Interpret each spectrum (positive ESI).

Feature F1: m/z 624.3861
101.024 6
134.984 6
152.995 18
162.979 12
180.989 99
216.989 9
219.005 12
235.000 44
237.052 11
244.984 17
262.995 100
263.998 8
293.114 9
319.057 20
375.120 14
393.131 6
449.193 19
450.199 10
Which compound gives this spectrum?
Best ion formula, uncertain: C30H59NO10P+. Retention 6.7 min.

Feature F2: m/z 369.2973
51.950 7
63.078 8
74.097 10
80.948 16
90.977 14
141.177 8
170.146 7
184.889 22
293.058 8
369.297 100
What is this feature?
The ion is C20H42NaO4+. This ion alone may not settle the call. Retention 6.8 min.

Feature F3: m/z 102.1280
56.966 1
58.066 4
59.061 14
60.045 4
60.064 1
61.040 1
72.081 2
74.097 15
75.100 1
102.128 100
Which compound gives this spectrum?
Likely Triethylamine, CCN(CC)CC (C6H15N, [M+H]+). Class: Organonitrogen compounds. Retention 6.8 min.
Structure candidates for C6H15N [M+H]+, most likely first: Triethylamine, CCN(CC)CC (80%); other (20%)

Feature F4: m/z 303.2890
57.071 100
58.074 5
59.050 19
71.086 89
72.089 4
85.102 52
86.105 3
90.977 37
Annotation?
[M+H]+ of C18H38O3; a weak lead is 1-(1-dodecoxypropan-2-yloxy)propan-2-ol, CCCCCCCCCCCCOCC(C)OCC(C)O or something close to it. Class: Organooxygen compounds. Retention 6.8 min.
Structure candidates for C18H38O3 [M+H]+, most likely first: 1-(1-dodecoxypropan-2-yloxy)propan-2-ol, CCCCCCCCCCCCOCC(C)OCC(C)O (54%); 2-(2-dodecoxypropoxy)propan-1-ol, CCCCCCCCCCCCOC(C)COC(C)CO (8%); 2-(2-tetradecoxyethoxy)ethanol, CCCCCCCCCCCCCCOCCOCCO (3%); other (35%)

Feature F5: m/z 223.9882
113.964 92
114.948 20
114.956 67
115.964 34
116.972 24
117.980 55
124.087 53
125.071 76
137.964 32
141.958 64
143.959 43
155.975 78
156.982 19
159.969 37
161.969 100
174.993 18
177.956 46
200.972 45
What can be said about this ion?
Likely inorganic or metal-containing ion. Retention 6.8 min.

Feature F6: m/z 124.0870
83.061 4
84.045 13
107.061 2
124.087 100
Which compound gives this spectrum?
The ion is C6H10N3+. Retention 6.9 min.

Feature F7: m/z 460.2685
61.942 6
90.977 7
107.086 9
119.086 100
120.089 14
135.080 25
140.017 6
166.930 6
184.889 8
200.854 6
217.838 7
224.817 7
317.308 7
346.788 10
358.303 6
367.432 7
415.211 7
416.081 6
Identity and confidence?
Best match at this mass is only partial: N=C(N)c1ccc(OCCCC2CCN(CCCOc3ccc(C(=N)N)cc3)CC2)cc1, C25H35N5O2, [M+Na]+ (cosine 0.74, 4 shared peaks). Candidate ion formulas, none certain: C26H38NO6+ 0.17. By mass alone: 135.080 C9H11O+, 119.086 C9H11+, 107.086 C8H11+. Retention 6.9 min.

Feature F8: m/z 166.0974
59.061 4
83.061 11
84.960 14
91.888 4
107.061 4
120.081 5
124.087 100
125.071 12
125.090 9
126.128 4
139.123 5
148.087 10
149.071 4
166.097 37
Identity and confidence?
Main product ions: 148.087 C8H10N3+, 125.071 C6H9N2O+, 124.087 C6H10N3+, 107.061 C6H7N2+, 83.061 C4H7N2+, 59.061 C2H7N2+. C8H12N3O+; most likely C8H11N3O as [M+H]+. No structure assigned. Retention 6.9 min.
Structure candidates for C8H11N3O [M+H]+, most likely first: N-(2,5-dimethylpyrimidin-4-yl)acetamide, CC(=O)Nc1nc(C)ncc1C (in silico) (9%); CC(=O)Nc1cnc(C)nc1C (in silico) (4%); CC(=O)Nc1nc(C)cnc1C (in silico) (4%); other (83%)

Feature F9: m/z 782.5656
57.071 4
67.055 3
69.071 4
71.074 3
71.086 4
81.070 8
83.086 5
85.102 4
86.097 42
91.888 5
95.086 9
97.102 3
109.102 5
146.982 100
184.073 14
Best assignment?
C42H82NNaO8P+; most likely C42H82NO8P as [M+Na]+. No structure assigned. Class: Glycerophospholipids. Retention 6.9 min.

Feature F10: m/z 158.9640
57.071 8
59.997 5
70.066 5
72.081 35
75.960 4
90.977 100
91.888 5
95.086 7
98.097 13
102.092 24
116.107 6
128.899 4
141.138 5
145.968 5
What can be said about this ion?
Likely inorganic or metal-containing ion. A better scan would help confirm this. Retention 7.0 min.

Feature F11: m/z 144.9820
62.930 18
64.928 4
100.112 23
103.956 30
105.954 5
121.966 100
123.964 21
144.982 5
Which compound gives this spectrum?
Likely inorganic or metal-containing ion. Retention 7.0 min.

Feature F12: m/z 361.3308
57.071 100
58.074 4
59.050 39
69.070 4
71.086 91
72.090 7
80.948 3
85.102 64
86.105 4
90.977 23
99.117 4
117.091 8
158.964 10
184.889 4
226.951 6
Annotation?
[M+H]+ of C21H44O4; a weak lead is 1-[1-(1-dodecoxypropan-2-yloxy)propan-2-yloxy]propan-2-ol, CCCCCCCCCCCCOCC(C)OCC(C)OCC(C)O or something close to it. Class: Organooxygen compounds. Retention 7.0 min.
Structure candidates for C21H44O4 [M+H]+, most likely first: 1-[1-(1-dodecoxypropan-2-yloxy)propan-2-yloxy]propan-2-ol, CCCCCCCCCCCCOCC(C)OCC(C)OCC(C)O (51%); 2-[2-(2-dodecoxypropoxy)propoxy]propan-1-ol, CCCCCCCCCCCCOC(C)COC(C)COC(C)CO (8%); other (41%)

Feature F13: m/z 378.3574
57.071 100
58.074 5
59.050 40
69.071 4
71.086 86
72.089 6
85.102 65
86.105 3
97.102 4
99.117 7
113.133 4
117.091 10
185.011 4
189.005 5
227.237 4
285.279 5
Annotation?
Assigned ions: 117.091 C6H13O2+, 99.117 C7H15+, 85.102 C6H13+, 71.086 C5H11+, 59.050 C3H7O+, 57.071 C4H9+. [M+NH4]+ of C21H44O4; a weak lead is 1-[1-(1-dodecoxypropan-2-yloxy)propan-2-yloxy]propan-2-ol, CCCCCCCCCCCCOCC(C)OCC(C)OCC(C)O or something close to it. Class: Organooxygen compounds. Retention 7.0 min.
Structure candidates for C21H44O4 [M+NH4]+, most likely first: 1-[1-(1-dodecoxypropan-2-yloxy)propan-2-yloxy]propan-2-ol, CCCCCCCCCCCCOCC(C)OCC(C)OCC(C)O (69%); 2-[2-(2-dodecoxypropoxy)propoxy]propan-1-ol, CCCCCCCCCCCCOC(C)COC(C)COC(C)CO (8%); other (23%)

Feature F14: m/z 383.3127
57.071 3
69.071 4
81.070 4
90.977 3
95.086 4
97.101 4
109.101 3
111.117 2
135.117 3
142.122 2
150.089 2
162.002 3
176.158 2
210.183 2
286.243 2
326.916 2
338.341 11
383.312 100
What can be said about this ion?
The ion is C21H44NaO4+. This ion alone may not settle the call. Retention 7.0 min.

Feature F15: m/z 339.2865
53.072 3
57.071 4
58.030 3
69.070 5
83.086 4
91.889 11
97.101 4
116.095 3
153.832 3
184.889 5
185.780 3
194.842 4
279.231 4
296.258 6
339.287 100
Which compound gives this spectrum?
The ion is C19H40NaO3+. This ion alone may not settle the call. Retention 7.1 min.

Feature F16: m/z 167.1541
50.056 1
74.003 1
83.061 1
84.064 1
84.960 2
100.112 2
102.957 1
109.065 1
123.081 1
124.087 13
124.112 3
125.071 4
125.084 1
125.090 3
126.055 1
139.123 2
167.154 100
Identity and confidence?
Best ion formula, uncertain: C10H19N2+. A better scan would help confirm this. Retention 7.1 min.

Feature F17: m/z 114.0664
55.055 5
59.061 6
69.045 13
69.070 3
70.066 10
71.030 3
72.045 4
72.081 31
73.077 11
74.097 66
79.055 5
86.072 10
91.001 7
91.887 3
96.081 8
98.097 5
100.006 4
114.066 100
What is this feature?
Best ion formula, uncertain: C4H8N3O+. This spectrum alone may not be enough to confirm it. Retention 7.1 min.

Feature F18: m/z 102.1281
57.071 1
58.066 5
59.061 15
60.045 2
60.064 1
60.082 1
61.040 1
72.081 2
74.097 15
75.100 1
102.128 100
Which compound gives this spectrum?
The ion is C6H16N+. Class: Organonitrogen compounds. Retention 7.1 min.

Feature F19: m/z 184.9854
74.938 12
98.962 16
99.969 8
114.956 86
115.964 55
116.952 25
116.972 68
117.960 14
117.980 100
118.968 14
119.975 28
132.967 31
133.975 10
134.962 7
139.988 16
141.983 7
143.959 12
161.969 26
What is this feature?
Likely inorganic or metal-containing ion. A better scan would help confirm this. Retention 7.1 min.

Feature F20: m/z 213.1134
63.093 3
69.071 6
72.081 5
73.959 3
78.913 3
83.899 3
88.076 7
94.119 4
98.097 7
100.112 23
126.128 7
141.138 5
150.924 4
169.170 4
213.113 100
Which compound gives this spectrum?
Best ion formula, uncertain: C12H13N4+. This ion alone may not settle the call. Retention 7.2 min.

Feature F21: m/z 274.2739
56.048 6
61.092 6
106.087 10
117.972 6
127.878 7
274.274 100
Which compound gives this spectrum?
The ion is C16H36NO2+. Retention 7.2 min.

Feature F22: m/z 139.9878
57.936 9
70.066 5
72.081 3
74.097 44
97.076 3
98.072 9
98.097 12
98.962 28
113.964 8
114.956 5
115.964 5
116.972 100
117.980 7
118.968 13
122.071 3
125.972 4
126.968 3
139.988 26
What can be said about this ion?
Likely inorganic or metal-containing ion. Retention 7.2 min.

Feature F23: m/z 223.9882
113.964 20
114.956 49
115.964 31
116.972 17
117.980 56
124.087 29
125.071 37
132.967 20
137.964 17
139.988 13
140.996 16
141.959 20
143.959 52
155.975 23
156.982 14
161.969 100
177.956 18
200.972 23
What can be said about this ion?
Likely inorganic or metal-containing ion. Retention 7.2 min.

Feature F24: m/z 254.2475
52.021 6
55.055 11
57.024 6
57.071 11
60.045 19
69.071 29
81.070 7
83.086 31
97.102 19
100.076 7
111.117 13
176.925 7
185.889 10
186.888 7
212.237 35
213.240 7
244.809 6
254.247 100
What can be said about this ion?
C16H32NO+; most likely C16H31NO as [M+H]+. No structure assigned. Retention 7.2 min.

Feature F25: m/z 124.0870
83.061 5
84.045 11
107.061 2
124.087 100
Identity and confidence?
Peaks explained: 107.061 C6H7N2+, 83.061 C4H7N2+. The ion is C6H10N3+. Retention 7.2 min.

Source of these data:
Organism or sample type: Homo sapiens
MS platform: Q Exactive
Study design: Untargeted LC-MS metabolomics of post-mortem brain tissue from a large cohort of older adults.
Material: brain tissue
Study: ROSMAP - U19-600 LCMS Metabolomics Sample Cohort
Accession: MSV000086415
